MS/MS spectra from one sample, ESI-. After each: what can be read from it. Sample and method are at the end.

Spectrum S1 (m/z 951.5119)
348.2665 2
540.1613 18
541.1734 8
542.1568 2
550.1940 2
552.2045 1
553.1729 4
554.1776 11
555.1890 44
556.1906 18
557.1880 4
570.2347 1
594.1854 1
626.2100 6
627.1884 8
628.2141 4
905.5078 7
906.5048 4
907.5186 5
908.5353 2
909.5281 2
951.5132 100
Mass differences fit CO2 to 907.5186, CH2O2 to 905.5078. Formula: undetermined. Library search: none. Eluted at 285 s. Collision energy 20.

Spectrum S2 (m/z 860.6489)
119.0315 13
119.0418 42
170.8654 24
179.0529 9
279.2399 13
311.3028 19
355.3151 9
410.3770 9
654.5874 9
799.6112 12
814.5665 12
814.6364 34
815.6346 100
Ion formula probably C47H90NO12-. Some main peaks are unassigned, so the spectrum may be mixed. Eluted at 287 s. Collision energy 20.

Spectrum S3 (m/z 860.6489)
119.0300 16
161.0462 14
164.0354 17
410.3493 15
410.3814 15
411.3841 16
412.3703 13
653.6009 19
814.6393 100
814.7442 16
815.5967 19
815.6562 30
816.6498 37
Ion formula probably C47H90NO12-. Confidence 0.80. Eluted at 287 s. Collision energy 20.
Annotated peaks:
  161.0462 = C6H9O5-
  164.0354 = C8H6NO3-
  410.3814 = C29H48N-
  411.3841 = C26H51O3-
  412.3703 = C29H48O-•
  814.6393 = C46H88NO10- loss of CH2O2
  816.6498 = C46H90NO10- loss of CO2

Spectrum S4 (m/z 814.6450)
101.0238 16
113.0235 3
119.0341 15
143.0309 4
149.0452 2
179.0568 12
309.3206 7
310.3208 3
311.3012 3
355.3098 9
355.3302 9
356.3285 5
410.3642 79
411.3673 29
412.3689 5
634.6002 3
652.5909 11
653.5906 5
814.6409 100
A weak lead: HexCer 40:1;O4, C46H89NO10, [M-H]-. Confidence 0.64. Eluted at 288 s. Collision energy 20.
Annotated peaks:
  101.0238 = C4H5O3-
  119.0341 = C4H7O4-
  179.0568 = C6H11O6-
  410.3642 = C25H48NO3-
  652.5909 = C40H78NO5- loss of C6H10O5
  653.5906 = C44H77O3- loss of C2H11NO7
  814.6409 = C46H88NO10- (precursor)

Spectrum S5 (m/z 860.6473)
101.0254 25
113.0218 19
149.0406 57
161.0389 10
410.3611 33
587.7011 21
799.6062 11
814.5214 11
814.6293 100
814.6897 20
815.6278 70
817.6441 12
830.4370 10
Ion formula probably C47H90NO12-. Confidence 0.88. Eluted at 288 s. Collision energy 20.
Annotated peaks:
  101.0254 = C4H5O3-
  410.3611 = C25H48NO3-
  815.6278 = C46H87O11- loss of CH3NO
  817.6441 = C46H89O11- loss of HNCO

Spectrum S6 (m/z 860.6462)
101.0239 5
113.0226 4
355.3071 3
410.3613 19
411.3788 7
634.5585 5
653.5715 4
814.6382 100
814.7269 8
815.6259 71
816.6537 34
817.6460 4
The ion is C47H90NO12-. This scan alone may not settle the call. Confidence 0.98. Eluted at 289 s. Collision energy 20.
Annotated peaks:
  101.0239 = C4H5O3-
  410.3613 = C25H48NO3-
  634.5585 = C36H76NO7-
  814.6382 = C46H88NO10- loss of CH2O2
  815.6259 = C46H87O11- loss of CH3NO
  816.6537 = C46H90NO10- loss of CO2
  817.6460 = C46H89O11- loss of HNCO

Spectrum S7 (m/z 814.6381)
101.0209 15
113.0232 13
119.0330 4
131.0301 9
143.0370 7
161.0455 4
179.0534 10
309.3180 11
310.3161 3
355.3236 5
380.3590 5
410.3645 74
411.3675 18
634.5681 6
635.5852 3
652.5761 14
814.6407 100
A weak lead: HexCer 40:1;O4, C46H89NO10, [M-H]-. Confidence 0.63. Eluted at 289 s. Collision energy 20.
Annotated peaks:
  113.0232 = C5H5O3-
  161.0455 = C6H9O5-
  309.3180 = C21H41O-
  410.3645 = C25H48NO3-
  652.5761 = C44H76O3-•
  814.6407 = C46H88NO10- (precursor)

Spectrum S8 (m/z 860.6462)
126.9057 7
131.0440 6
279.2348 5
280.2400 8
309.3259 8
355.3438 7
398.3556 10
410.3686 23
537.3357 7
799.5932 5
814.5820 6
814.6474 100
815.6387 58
The ion is C47H90NO12-. Eluted at 289 s. Collision energy 20.

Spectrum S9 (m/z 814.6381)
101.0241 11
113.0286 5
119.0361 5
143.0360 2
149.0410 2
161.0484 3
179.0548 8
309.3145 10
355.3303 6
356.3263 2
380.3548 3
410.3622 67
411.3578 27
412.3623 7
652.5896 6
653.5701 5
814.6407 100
A weak lead: HexCer 40:1;O4, C46H89NO10, [M-H]-. Confidence 0.60. Eluted at 289 s. Collision energy 20.
Annotated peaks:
  101.0241 = C4H5O3-
  119.0361 = C4H7O4-
  179.0548 = C6H11O6-
  309.3145 = C21H41O-
  380.3548 = C24H46NO2-
  410.3622 = C25H48NO3-
  652.5896 = C40H78NO5- loss of C6H10O5
  653.5701 = C40H77O6- loss of C6H11NO4
  814.6407 = C46H88NO10- (precursor)

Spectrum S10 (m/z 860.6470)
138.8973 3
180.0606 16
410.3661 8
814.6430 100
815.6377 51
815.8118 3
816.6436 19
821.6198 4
Ion formula probably C47H90NO12-. This scan alone may not settle the call. Confidence 0.86. Eluted at 290 s. Collision energy 20.
Annotated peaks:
  410.3661 = C25H48NO3-
  814.6430 = C46H88NO10- loss of CH2O2

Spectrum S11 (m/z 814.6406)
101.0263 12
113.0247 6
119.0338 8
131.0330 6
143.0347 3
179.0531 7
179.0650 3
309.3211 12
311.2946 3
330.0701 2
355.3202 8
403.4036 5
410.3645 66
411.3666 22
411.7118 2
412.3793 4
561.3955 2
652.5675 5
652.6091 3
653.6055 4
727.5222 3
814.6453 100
A weak lead: HexCer 40:1;O4, C46H89NO10, [M-H]-. Confidence 0.63. Eluted at 290 s. Collision energy 20.
Annotated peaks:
  113.0247 = C5H5O3-
  119.0338 = C4H7O4-
  143.0347 = C6H7O4-
  355.3202 = C22H43O3-
  410.3645 = C25H48NO3-
  412.3793 = C25H50NO3-
  652.5675 = C43H74NO3- loss of C3H14O7
  653.6055 = C41H81O5- loss of C5H7NO5
  814.6453 = C46H88NO10- (precursor)

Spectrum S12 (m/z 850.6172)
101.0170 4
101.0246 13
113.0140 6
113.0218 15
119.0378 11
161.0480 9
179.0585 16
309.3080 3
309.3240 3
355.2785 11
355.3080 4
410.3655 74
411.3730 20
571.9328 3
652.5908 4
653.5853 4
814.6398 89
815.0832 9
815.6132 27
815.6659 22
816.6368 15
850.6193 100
Lipid HexCer 40:1;O4 (C46H89NO10, [M+Cl]-); chains and positions are not fixed. This scan alone may not settle the call. Confidence 0.91. Eluted at 290 s. Collision energy 20.
Annotated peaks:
  101.0170 = C5H6Cl-
  101.0246 = C4H5O3-
  119.0378 = C7H5NO-•
  161.0480 = C9H7NO2-•
  179.0585 = C9H9NO3-•
  355.2785 = C22H40ClO-
  410.3655 = C25H48NO3-
  411.3730 = C27H52Cl-
  652.5908 = C40H78NO5- loss of C6H11ClO5
  653.5853 = C44H77O3- loss of C2H12ClNO7
  814.6398 = C46H88NO10- loss of HCl
  850.6193 = C46H89ClNO10- (precursor)

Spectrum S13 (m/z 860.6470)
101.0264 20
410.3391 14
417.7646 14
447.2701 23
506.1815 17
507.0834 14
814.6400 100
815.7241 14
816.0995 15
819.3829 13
Ion formula probably C47H90NO12-. Confidence 0.85. Eluted at 290 s. Collision energy 20.
Annotated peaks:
  447.2701 = C33H35O-
  814.6400 = C46H88NO10- loss of CH2O2

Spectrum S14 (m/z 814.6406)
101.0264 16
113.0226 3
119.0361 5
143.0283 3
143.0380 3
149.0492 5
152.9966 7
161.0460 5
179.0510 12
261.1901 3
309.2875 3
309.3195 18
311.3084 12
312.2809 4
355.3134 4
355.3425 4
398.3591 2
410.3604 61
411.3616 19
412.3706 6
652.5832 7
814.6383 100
A weak lead: HexCer 40:1;O4, C46H89NO10, [M-H]-. Confidence 0.63. Eluted at 291 s. Collision energy 20.
Annotated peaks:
  119.0361 = C4H7O4-
  161.0460 = C6H9O5-
  179.0510 = C13H7O-
  410.3604 = C25H48NO3-
  652.5832 = C40H78NO5- loss of C6H10O5
  814.6383 = C46H88NO10- (precursor)

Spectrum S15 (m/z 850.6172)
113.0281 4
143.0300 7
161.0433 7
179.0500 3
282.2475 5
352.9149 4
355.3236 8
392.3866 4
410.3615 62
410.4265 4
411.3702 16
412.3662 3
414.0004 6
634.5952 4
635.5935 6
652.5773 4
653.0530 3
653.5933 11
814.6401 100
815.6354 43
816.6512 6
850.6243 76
Likely formula C46H89NO10 ([M+Cl]-, ion C46H89ClNO10-). Confidence 0.75. Eluted at 291 s. Collision energy 20.
Annotated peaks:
  392.3866 = C26H50NO-
  410.3615 = C25H48NO3-
  652.5773 = C41H79ClNO2- loss of C5H10O8
  814.6401 = C46H88NO10- loss of HCl
  850.6243 = C46H89ClNO10- (precursor)

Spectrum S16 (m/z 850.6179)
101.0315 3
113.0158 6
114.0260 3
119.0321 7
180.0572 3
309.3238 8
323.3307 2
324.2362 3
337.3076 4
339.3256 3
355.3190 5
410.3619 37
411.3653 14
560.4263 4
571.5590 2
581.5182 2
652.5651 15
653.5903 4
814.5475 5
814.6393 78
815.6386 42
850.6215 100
Lipid HexCer 40:1;O4 (C46H89NO10, [M+Cl]-); chains and positions are not fixed. This scan alone may not settle the call. Confidence 0.91. Eluted at 292 s. Collision energy 20.
Annotated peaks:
  113.0158 = C6H6Cl-
  355.3190 = C22H43O3-
  410.3619 = C25H48NO3-
  652.5651 = C43H74NO3- loss of C3H15ClO7
  653.5903 = C44H77O3- loss of C2H12ClNO7
  814.6393 = C46H88NO10- loss of HCl
  850.6215 = C46H89ClNO10- (precursor)

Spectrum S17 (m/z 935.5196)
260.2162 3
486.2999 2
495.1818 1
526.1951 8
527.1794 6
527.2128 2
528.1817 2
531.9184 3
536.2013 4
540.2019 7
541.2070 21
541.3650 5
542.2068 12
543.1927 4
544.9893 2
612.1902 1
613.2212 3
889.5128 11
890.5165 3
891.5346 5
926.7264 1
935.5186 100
Mass differences fit CO2 to 891.5346, CH2O2 to 889.5128. Formula: undetermined. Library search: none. Eluted at 296 s. Collision energy 20.

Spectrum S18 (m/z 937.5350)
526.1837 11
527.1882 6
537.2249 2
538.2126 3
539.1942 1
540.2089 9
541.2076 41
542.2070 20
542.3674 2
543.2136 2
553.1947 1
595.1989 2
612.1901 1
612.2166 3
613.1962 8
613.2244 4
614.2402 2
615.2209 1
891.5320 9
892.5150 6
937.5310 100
Mass differences fit CH3NO to 892.5150, CH2O2 to 891.5320. Formula: undetermined. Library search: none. Eluted at 309 s. Collision energy 20.

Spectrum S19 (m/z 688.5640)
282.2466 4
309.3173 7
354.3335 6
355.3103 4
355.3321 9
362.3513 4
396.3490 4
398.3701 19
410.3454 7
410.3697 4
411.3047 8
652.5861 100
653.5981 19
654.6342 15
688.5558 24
Likely the lipid Cer 40:1;O4 (C40H79NO5, [M+Cl]-). Another ion of the same compound would help confirm this. Confidence 0.84. Eluted at 310 s. Collision energy 20.
Annotated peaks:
  309.3173 = C21H41O-
  652.5861 = C40H78NO5- loss of HCl

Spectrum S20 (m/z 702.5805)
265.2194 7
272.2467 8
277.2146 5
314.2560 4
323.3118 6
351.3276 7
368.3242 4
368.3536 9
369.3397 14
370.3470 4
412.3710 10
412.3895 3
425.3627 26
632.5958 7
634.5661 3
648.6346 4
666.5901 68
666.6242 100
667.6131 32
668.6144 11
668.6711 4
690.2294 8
The ion is C41H81ClNO5-. Another ion of the same compound would help confirm this. Some main peaks are unassigned, so the spectrum may be mixed. Eluted at 325 s. Collision energy 20.

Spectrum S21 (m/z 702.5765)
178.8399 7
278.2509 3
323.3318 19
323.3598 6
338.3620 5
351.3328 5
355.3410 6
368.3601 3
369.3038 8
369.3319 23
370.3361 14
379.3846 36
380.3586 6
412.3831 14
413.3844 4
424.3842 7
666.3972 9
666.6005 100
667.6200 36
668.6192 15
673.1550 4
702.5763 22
A weak lead: Cer 41:1;O4, C41H81NO5, [M+Cl]-. Another ion of the same compound would help confirm this. Confidence 0.66. Eluted at 326 s. Collision energy 20.
Annotated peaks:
  323.3318 = C22H43O-
  369.3319 = C24H46Cl-
  666.6005 = C41H80NO5- loss of HCl
  702.5763 = C41H81ClNO5- (precursor)

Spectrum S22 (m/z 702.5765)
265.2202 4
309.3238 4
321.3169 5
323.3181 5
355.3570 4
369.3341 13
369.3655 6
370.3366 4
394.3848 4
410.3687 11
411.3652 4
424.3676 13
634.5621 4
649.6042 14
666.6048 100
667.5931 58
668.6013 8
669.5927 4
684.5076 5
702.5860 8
A weak lead: Cer 41:1;O4, C41H81NO5, [M+Cl]-. Another ion of the same compound would help confirm this. Confidence 0.67. Eluted at 326 s. Collision energy 20.
Annotated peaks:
  321.3169 = C22H41O-
  355.3570 = C23H47O2-
  666.6048 = C41H80NO5- loss of HCl
  702.5860 = C41H81ClNO5- (precursor)

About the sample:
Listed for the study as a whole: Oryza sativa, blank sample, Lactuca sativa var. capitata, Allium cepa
Instrument: Waters Xevo G2 Q-Tof
Sample metadata: growth med: soil (Bonsol II, promix and vermiculite); cultivar: Furifurikka; tissue: leaf, stem; organism: Lactuca sativa var. capitata
Data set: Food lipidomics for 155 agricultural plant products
